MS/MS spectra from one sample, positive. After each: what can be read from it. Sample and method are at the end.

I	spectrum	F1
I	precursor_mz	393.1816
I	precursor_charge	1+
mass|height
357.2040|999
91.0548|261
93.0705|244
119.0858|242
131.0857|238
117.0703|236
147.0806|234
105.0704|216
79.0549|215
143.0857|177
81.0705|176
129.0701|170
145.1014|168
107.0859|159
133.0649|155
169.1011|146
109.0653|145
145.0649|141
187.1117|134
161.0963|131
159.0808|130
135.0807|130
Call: By mass alone: 169.1011 C13H13+, 145.1014 C11H13+, 143.0857 C11H11+, 135.0807 C9H11O+, 131.0857 C10H11+, 129.0701 C10H9+, 119.0858 C9H11+, 117.0703 C9H9+, 109.0653 C7H9O+, 107.0859 C8H11+, 105.0704 C8H9+, 93.0705 C7H9+, 91.0548 C7H7+, 81.0705 C6H9+, 79.0549 C6H7+. Formula: undetermined. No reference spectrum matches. Eluted at 9.5 min.

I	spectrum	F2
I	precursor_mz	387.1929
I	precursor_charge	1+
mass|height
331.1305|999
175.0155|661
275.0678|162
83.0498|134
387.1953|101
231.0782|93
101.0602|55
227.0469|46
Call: Ion formula probably C21H27N2O5+. Eluted at 9.5 min.

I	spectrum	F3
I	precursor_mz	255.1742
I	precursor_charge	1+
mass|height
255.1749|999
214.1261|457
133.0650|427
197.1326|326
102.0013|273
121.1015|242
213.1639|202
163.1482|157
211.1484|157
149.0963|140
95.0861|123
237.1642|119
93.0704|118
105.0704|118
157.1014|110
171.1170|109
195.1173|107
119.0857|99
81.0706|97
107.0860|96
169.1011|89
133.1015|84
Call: The ion is C18H23O+. Estimated probability 0.94. Eluted at 9.5 min.
Peak assignments: 81.0706 C6H9+ (C12H14O lost); 93.0704 C7H9+ (C11H14O lost); 95.0861 C7H11+ (C11H12O lost); 105.0704 C8H9+ (C10H14O lost); 107.0860 C8H11+ (C10H12O lost); 119.0857 C9H11+ (C9H12O lost); 121.1015 C9H13+ (C9H10O lost); 133.0650 C9H9O+ (C9H14 lost); 133.1015 C10H13+ (C8H10O lost); 149.0963 C10H13O+ (C8H10 lost); 157.1014 C12H13+ (C6H10O lost); 163.1482 C12H19+ (C6H4O lost); 169.1011 C13H13+ (C5H10O lost); 171.1170 C13H15+ (C5H8O lost); 195.1173 C15H15+ (C3H8O lost); 197.1326 C15H17+ (C3H6O lost); 211.1484 C16H19+ (C2H4O lost); 213.1639 C16H21+ (C2H2O lost); 237.1642 C18H21+ (H2O lost); 255.1749 C18H23O+ (precursor)

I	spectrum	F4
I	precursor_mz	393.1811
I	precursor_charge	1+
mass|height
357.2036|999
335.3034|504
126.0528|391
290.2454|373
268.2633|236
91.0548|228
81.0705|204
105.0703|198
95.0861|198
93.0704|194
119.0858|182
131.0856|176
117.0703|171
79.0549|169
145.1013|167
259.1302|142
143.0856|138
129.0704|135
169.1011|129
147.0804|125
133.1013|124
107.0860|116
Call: By mass alone: 169.1011 C13H13+, 145.1013 C11H13+, 143.0856 C11H11+, 133.1013 C10H13+, 131.0856 C10H11+, 129.0704 C10H9+, 119.0858 C9H11+, 117.0703 C9H9+, 107.0860 C8H11+, 105.0703 C8H9+, 95.0861 C7H11+, 93.0704 C7H9+, 91.0548 C7H7+, 81.0705 C6H9+, 79.0549 C6H7+. Formula: undetermined. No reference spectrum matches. Eluted at 9.6 min.

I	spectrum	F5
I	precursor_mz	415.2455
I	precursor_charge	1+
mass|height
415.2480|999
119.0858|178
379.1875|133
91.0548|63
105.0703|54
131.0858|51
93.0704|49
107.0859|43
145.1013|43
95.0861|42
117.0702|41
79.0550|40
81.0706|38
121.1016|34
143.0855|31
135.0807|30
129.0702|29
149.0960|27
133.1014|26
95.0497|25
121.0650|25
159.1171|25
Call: C23H36NaO5+; most likely C23H36O5 as [M+Na]+. No structure assigned. Estimated probability 0.82. Eluted at 9.7 min.
Peak assignments: 79.0550 C6H7+; 81.0706 C6H9+; 91.0548 C7H7+; 93.0704 C7H9+; 95.0497 C6H7O+; 95.0861 C7H11+; 105.0703 C8H9+; 107.0859 C8H11+; 117.0702 C9H9+; 119.0858 C9H11+; 121.0650 C8H9O+; 121.1016 C9H13+; 129.0702 C10H9+; 131.0858 C10H11+; 133.1014 C10H13+; 135.0807 C9H11O+; 143.0855 C11H11+; 145.1013 C11H13+; 149.0960 C10H13O+; 159.1171 C12H15+; 415.2480 C23H36NaO5+ (precursor)

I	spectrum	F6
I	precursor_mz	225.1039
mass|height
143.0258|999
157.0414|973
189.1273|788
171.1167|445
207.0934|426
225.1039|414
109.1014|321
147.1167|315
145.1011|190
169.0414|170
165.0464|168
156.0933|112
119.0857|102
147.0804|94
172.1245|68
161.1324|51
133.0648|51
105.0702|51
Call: C13H18ClO+; most likely C13H17ClO as [M+H]+. No structure assigned. Estimated probability 0.78. Eluted at 9.7 min.
Peak assignments: 105.0702 C8H9+ (C5H9ClO lost); 109.1014 C8H13+ (C5H5ClO lost); 119.0857 C9H11+ (C4H7ClO lost); 133.0648 C9H9O+ (C4H9Cl lost); 143.0258 C7H8ClO+ (C6H10 lost); 145.1011 C11H13+ (C2H5ClO lost); 147.0804 C10H11O+ (C3H7Cl lost); 147.1167 C11H15+ (C2H3ClO lost); 157.0414 C8H10ClO+ (C5H8 lost); 161.1324 C12H17+ (CHClO lost); 165.0464 C10H10Cl+ (C3H8O lost); 169.0414 C9H10ClO+ (C4H8 lost); 171.1167 C13H15+ (H3ClO lost); 189.1273 C13H17O+ (HCl lost); 207.0934 C13H16Cl+ (H2O lost); 225.1039 C13H18ClO+ (precursor)

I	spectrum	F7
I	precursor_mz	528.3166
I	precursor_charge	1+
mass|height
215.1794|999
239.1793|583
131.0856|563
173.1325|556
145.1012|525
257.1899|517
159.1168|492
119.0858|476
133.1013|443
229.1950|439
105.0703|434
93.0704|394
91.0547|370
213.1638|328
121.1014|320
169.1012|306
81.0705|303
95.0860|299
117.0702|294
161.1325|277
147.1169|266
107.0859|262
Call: Ion formula probably C27H46NO9+. Estimated probability 0.60. Eluted at 9.7 min.
Peak assignments: 81.0705 C6H9+; 91.0547 C7H7+; 93.0704 C7H9+; 95.0860 C7H11+; 105.0703 C8H9+; 107.0859 C8H11+; 117.0702 C9H9+; 119.0858 C9H11+; 121.1014 C9H13+; 131.0856 C10H11+; 133.1013 C10H13+; 145.1012 C11H13+; 147.1169 C11H15+; 159.1168 C12H15+; 161.1325 C12H17+; 169.1012 C13H13+; 173.1325 C13H17+; 213.1638 C16H21+; 215.1794 C16H23+; 229.1950 C17H25+; 239.1793 C18H23+; 257.1899 C18H25O+

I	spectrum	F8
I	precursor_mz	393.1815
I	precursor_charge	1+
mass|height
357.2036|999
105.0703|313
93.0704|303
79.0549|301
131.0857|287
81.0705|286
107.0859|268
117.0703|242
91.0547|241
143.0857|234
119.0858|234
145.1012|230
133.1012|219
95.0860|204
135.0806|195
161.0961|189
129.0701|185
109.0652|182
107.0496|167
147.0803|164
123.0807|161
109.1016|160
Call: Ion formula probably C20H31ClNaO4+. A better scan would help confirm this. Estimated probability 0.59. Eluted at 9.9 min.
Peak assignments: 79.0549 C6H7+; 81.0705 C6H9+; 91.0547 C7H7+; 93.0704 C7H9+; 95.0860 C7H11+; 105.0703 C8H9+; 107.0496 C7H7O+; 107.0859 C8H11+; 109.0652 C7H9O+; 109.1016 C8H13+; 117.0703 C9H9+; 119.0858 C9H11+; 123.0807 C8H11O+; 129.0701 C10H9+; 131.0857 C10H11+; 133.1012 C10H13+; 135.0806 C9H11O+; 143.0857 C11H11+; 145.1012 C11H13+; 147.0803 C10H11O+; 161.0961 C11H13O+; 357.2036 C20H30NaO4+ (HCl lost)

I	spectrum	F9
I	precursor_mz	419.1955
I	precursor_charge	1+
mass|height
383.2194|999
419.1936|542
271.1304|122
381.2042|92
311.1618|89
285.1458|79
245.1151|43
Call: Precursor loses HCl to 383.2194. Formula: undetermined. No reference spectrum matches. Eluted at 10.0 min.

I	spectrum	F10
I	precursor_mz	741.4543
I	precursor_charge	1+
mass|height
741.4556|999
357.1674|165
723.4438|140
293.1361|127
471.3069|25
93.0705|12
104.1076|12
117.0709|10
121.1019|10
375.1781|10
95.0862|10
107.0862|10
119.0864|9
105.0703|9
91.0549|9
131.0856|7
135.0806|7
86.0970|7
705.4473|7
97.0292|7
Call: Precursor loses H2O to 723.4438. By mass alone: 107.0862 C8H11+, 105.0703 C8H9+, 104.1076 C5H14NO+, 95.0862 C7H11+, 93.0705 C7H9+, 91.0549 C7H7+. Formula: undetermined. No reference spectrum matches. Eluted at 10.0 min.

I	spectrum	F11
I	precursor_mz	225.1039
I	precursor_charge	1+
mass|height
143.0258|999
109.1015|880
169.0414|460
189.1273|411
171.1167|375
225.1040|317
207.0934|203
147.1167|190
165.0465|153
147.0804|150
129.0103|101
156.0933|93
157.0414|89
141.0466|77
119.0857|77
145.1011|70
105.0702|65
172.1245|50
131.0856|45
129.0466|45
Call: C13H18ClO+; most likely C13H17ClO as [M+H]+. No structure assigned. Estimated probability 0.79. Eluted at 10.0 min.
Peak assignments: 105.0702 C8H9+ (C5H9ClO lost); 109.1015 C8H13+ (C5H5ClO lost); 119.0857 C9H11+ (C4H7ClO lost); 129.0103 C6H6ClO+ (C7H12 lost); 129.0466 C7H10Cl+ (C6H8O lost); 131.0856 C10H11+ (C3H7ClO lost); 141.0466 C8H10Cl+ (C5H8O lost); 143.0258 C7H8ClO+ (C6H10 lost); 145.1011 C11H13+ (C2H5ClO lost); 147.0804 C10H11O+ (C3H7Cl lost); 147.1167 C11H15+ (C2H3ClO lost); 157.0414 C8H10ClO+ (C5H8 lost); 165.0465 C10H10Cl+ (C3H8O lost); 169.0414 C9H10ClO+ (C4H8 lost); 171.1167 C13H15+ (H3ClO lost); 189.1273 C13H17O+ (HCl lost); 207.0934 C13H16Cl+ (H2O lost); 225.1040 C13H18ClO+ (precursor)

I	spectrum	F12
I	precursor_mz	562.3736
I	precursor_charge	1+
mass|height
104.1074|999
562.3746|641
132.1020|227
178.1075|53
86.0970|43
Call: [M+H]+ of C32H51NO7; a weak lead is LDGCC 22:6, CCC=CCC=CCC=CCC=CCC=CCC=CCCC(=O)OCC(O)COC(OCC[N+](C)(C)C)C(=O)[O-] or something close to it. Estimated probability 0.67. Eluted at 10.1 min.
Possible structures for C32H51NO7 [M+H]+ (probability): LDGCC 22:6, CCC=CCC=CCC=CCC=CCC=CCC=CCCC(=O)OCC(O)COC(OCC[N+](C)(C)C)C(=O)[O-] 0.67; CCC=CCC=CCC=CCC=CCC=CCC=CCCC(=O)OC(CO)COC(OCC[N+](C)(C)C)C(=O)[O-] (in silico) 0.03; something else 0.30
Peak assignments: 86.0970 C5H12N+; 104.1074 C5H14NO+; 132.1020 C6H14NO2+; 178.1075 C7H16NO4+; 562.3746 C32H52NO7+ (precursor)

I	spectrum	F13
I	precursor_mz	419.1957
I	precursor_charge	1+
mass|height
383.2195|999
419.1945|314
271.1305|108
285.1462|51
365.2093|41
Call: C22H33ClNaO4+; most likely C22H33ClO4 as [M+Na]+. No structure assigned. Estimated probability 0.83. Eluted at 10.1 min.
Peak assignments: 271.1305 C15H20NaO3+ (C7H13ClO lost); 285.1462 C16H22NaO3+ (C6H11ClO lost); 383.2195 C22H32NaO4+ (HCl lost); 419.1945 C22H33ClNaO4+ (precursor)

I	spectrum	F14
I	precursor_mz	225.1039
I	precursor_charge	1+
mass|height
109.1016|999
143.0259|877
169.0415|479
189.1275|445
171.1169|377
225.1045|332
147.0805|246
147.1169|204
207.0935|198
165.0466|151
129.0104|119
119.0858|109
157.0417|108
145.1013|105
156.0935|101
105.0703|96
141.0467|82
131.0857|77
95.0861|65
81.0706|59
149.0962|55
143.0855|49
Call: C13H18ClO+; most likely C13H17ClO as [M+H]+. No structure assigned. Estimated probability 0.79. Eluted at 10.1 min.
Peak assignments: 81.0706 C6H9+ (C7H9ClO lost); 95.0861 C7H11+ (C6H7ClO lost); 105.0703 C8H9+ (C5H9ClO lost); 109.1016 C8H13+ (C5H5ClO lost); 119.0858 C9H11+ (C4H7ClO lost); 129.0104 C6H6ClO+ (C7H12 lost); 131.0857 C10H11+ (C3H7ClO lost); 141.0467 C8H10Cl+ (C5H8O lost); 143.0259 C7H8ClO+ (C6H10 lost); 143.0855 C11H11+ (C2H7ClO lost); 145.1013 C11H13+ (C2H5ClO lost); 147.0805 C10H11O+ (C3H7Cl lost); 147.1169 C11H15+ (C2H3ClO lost); 149.0962 C10H13O+ (C3H5Cl lost); 157.0417 C8H10ClO+ (C5H8 lost); 165.0466 C10H10Cl+ (C3H8O lost); 169.0415 C9H10ClO+ (C4H8 lost); 171.1169 C13H15+ (H3ClO lost); 189.1275 C13H17O+ (HCl lost); 207.0935 C13H16Cl+ (H2O lost); 225.1045 C13H18ClO+ (precursor)

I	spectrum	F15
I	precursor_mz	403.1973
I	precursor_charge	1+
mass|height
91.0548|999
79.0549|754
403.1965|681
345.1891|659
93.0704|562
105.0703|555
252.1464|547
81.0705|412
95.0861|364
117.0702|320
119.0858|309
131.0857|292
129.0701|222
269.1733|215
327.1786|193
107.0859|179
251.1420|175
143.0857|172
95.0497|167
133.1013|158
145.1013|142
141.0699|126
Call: By mass alone: 145.1013 C11H13+, 143.0857 C11H11+, 141.0699 C11H9+, 133.1013 C10H13+, 131.0857 C10H11+, 129.0701 C10H9+, 119.0858 C9H11+, 117.0702 C9H9+, 107.0859 C8H11+, 105.0703 C8H9+, 95.0861 C7H11+, 95.0497 C6H7O+, 93.0704 C7H9+, 91.0548 C7H7+, 81.0705 C6H9+, 79.0549 C6H7+. Formula: undetermined. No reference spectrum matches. Eluted at 10.2 min.

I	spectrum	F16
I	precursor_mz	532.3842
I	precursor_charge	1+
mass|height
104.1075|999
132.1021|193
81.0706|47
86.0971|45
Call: By mass alone: 132.1021 C6H14NO2+, 104.1075 C5H14NO+. Candidate ion formulas, none certain: C28H54NO8+, score 0.71. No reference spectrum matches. Eluted at 10.2 min.

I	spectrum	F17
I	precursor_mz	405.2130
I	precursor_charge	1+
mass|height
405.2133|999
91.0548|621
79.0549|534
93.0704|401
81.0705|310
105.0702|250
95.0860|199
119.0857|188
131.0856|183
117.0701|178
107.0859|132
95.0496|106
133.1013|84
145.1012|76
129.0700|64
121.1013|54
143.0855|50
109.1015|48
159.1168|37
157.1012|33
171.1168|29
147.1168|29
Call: Ion formula probably C20H29N4O5+. This spectrum alone may not be enough to confirm it. Estimated probability 0.58. Eluted at 10.3 min.
Peak assignments: 79.0549 C6H7+; 81.0705 C6H9+; 91.0548 C7H7+; 93.0704 C7H9+; 95.0496 C6H7O+; 95.0860 C7H11+; 105.0702 C8H9+; 107.0859 C8H11+; 109.1015 C8H13+; 117.0701 C9H9+; 119.0857 C9H11+; 121.1013 C9H13+; 129.0700 C10H9+; 131.0856 C10H11+; 133.1013 C10H13+; 143.0855 C11H11+; 145.1012 C11H13+; 147.1168 C11H15+; 157.1012 C12H13+; 159.1168 C12H15+; 171.1168 C13H15+; 405.2133 C20H29N4O5+ (precursor)

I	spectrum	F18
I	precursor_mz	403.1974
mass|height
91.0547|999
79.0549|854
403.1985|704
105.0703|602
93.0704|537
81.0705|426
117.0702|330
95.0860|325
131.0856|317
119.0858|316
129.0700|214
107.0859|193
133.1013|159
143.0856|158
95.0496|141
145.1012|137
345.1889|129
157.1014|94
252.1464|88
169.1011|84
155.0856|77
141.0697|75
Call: By mass alone: 169.1011 C13H13+, 157.1014 C12H13+, 155.0856 C12H11+, 145.1012 C11H13+, 143.0856 C11H11+, 141.0697 C11H9+, 133.1013 C10H13+, 131.0856 C10H11+, 129.0700 C10H9+, 119.0858 C9H11+, 117.0702 C9H9+, 107.0859 C8H11+, 105.0703 C8H9+, 95.0860 C7H11+, 95.0496 C6H7O+, 93.0704 C7H9+, 91.0547 C7H7+, 81.0705 C6H9+, 79.0549 C6H7+. Candidate ion formulas, none certain: C20H27N4O5+, score 0.50; C19H31O9+, score 0.19. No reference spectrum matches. Eluted at 10.3 min.

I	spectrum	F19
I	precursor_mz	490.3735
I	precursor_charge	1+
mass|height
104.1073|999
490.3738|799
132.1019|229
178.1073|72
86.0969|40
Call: Likely LDGCC 16:0, CCCCCCCCCCCCCCCC(=O)OCC(O)COC(OCC[N+](C)(C)C)C(=O)[O-] or a close isomer (C26H51NO7, [M+H]+). Estimated probability 0.84. Eluted at 10.3 min.
Possible structures for C26H51NO7 [M+H]+ (probability): LDGCC 16:0, CCCCCCCCCCCCCCCC(=O)OCC(O)COC(OCC[N+](C)(C)C)C(=O)[O-] 0.84; something else 0.16
Peak assignments: 86.0969 C5H12N+; 104.1073 C5H14NO+; 132.1019 C6H14NO2+; 178.1073 C7H16NO4+; 490.3738 C26H52NO7+ (precursor)

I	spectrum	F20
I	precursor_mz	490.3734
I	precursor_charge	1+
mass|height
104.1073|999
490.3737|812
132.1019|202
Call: Likely LDGCC 16:0, CCCCCCCCCCCCCCCC(=O)OCC(O)COC(OCC[N+](C)(C)C)C(=O)[O-] or a close isomer (C26H51NO7, [M+H]+). Estimated probability 0.84. Eluted at 10.4 min.
Possible structures for C26H51NO7 [M+H]+ (probability): LDGCC 16:0, CCCCCCCCCCCCCCCC(=O)OCC(O)COC(OCC[N+](C)(C)C)C(=O)[O-] 0.84; something else 0.16
Peak assignments: 104.1073 C5H14NO+; 132.1019 C6H14NO2+; 490.3737 C26H52NO7+ (precursor)

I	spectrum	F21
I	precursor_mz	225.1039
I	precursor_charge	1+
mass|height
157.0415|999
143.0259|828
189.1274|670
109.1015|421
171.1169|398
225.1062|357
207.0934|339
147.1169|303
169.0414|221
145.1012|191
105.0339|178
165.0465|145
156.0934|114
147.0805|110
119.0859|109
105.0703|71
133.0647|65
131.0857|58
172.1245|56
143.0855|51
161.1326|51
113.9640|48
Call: C13H18ClO+; most likely C13H17ClO as [M+H]+. No structure assigned. Estimated probability 0.77. Eluted at 10.4 min.
Peak assignments: 105.0339 C7H5O+ (C6H13Cl lost); 105.0703 C8H9+ (C5H9ClO lost); 109.1015 C8H13+ (C5H5ClO lost); 119.0859 C9H11+ (C4H7ClO lost); 131.0857 C10H11+ (C3H7ClO lost); 133.0647 C9H9O+ (C4H9Cl lost); 143.0259 C7H8ClO+ (C6H10 lost); 143.0855 C11H11+ (C2H7ClO lost); 145.1012 C11H13+ (C2H5ClO lost); 147.0805 C10H11O+ (C3H7Cl lost); 147.1169 C11H15+ (C2H3ClO lost); 157.0415 C8H10ClO+ (C5H8 lost); 161.1326 C12H17+ (CHClO lost); 165.0465 C10H10Cl+ (C3H8O lost); 169.0414 C9H10ClO+ (C4H8 lost); 171.1169 C13H15+ (H3ClO lost); 189.1274 C13H17O+ (HCl lost); 207.0934 C13H16Cl+ (H2O lost); 225.1062 C13H18ClO+ (precursor)

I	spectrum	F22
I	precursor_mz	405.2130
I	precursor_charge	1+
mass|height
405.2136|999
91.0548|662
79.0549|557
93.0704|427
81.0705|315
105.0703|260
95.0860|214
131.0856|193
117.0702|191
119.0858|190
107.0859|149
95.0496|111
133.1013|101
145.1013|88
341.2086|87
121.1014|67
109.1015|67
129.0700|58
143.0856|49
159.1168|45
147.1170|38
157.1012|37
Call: By mass alone: 159.1168 C12H15+, 157.1012 C12H13+, 147.1170 C11H15+, 145.1013 C11H13+, 143.0856 C11H11+, 133.1013 C10H13+, 131.0856 C10H11+, 129.0700 C10H9+, 121.1014 C9H13+, 119.0858 C9H11+, 117.0702 C9H9+, 109.1015 C8H13+, 107.0859 C8H11+, 105.0703 C8H9+, 95.0860 C7H11+, 95.0496 C6H7O+, 93.0704 C7H9+, 91.0548 C7H7+, 81.0705 C6H9+, 79.0549 C6H7+. Candidate ion formulas, none certain: C20H29N4O5+, score 0.34; C19H33O9+, score 0.10. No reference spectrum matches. Eluted at 10.5 min.

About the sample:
Study organism: Lingulodinium
Instrument: Q Exactive
Method: positive mode
Setting: coastal pier, red tide bloom
Material: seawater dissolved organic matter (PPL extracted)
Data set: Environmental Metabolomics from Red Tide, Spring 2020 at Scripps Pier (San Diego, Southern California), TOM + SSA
